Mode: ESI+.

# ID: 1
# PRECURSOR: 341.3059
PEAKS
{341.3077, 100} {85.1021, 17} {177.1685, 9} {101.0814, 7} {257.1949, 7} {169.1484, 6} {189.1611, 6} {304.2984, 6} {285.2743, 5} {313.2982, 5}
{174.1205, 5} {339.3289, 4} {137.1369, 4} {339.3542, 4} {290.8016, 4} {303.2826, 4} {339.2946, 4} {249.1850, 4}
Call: Best ion formula, uncertain: C21H41O3+. RT 9.1 min.

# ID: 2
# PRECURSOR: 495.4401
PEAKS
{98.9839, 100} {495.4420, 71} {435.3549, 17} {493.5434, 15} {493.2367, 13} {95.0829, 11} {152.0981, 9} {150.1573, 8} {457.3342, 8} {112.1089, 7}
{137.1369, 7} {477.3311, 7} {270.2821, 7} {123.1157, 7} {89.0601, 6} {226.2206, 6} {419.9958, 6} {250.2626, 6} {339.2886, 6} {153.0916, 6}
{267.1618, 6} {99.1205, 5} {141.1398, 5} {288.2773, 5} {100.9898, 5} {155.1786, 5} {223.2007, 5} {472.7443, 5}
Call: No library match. No formula scored well. Small ions: 153.0916 C9H13O2+, 89.0601 C4H9O2+. RT 9.1 min.

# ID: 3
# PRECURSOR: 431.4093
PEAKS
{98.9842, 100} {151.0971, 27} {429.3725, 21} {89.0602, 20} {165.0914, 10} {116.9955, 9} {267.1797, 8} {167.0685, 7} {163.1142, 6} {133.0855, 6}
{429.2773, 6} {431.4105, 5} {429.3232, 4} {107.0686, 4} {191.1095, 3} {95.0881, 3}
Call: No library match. No formula scored well. Small ions: 151.0971 C6H15O4+, 89.0602 C4H9O2+. RT 9.1 min.

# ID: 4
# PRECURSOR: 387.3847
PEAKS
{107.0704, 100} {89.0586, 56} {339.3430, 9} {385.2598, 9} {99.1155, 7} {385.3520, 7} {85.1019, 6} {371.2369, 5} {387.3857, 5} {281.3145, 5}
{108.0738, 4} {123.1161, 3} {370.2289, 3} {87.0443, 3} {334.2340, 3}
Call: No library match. No formula scored well. Small ions: 107.0704 C4H11O3+, 85.1019 C6H13+. RT 9.2 min.

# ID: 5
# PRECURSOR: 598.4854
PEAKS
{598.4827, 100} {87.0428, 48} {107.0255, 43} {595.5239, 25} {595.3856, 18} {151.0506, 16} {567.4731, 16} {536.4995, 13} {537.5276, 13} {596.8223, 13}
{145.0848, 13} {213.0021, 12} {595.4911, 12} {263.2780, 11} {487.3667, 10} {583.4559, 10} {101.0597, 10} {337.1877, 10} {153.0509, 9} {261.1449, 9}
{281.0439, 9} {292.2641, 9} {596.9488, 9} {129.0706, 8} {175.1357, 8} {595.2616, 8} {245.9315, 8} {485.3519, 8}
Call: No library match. No formula scored well. Small ions: 129.0706 C10H9+, 101.0597 C5H9O2+. RT 9.6 min.

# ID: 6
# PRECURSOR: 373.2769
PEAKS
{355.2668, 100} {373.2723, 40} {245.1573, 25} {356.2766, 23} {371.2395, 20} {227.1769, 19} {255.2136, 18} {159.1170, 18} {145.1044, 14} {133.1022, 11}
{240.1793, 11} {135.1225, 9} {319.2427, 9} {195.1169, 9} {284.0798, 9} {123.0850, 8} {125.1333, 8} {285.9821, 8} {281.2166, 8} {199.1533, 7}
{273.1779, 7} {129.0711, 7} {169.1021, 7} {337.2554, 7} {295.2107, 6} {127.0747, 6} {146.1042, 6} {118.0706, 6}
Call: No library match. Tentative formulas, best first: C21H41O3S+ (38% of fragment height). Neutral losses: H2O to 355.2668. Small ions: 169.1021 C13H13+, 159.1170 C12H15+, 125.1333 C9H17+. RT 10.0 min.

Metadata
Species: Homo sapiens
Mass spectrometer: maXis impact HD
Preparation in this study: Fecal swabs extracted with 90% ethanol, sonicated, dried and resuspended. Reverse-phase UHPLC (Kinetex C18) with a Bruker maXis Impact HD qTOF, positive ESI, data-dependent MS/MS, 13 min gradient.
Extract: 90% ethanol-water
Material: stool (fecal swab)
Method: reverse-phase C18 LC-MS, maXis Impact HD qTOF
Study: American Gut Phase 1 - Metabolomics
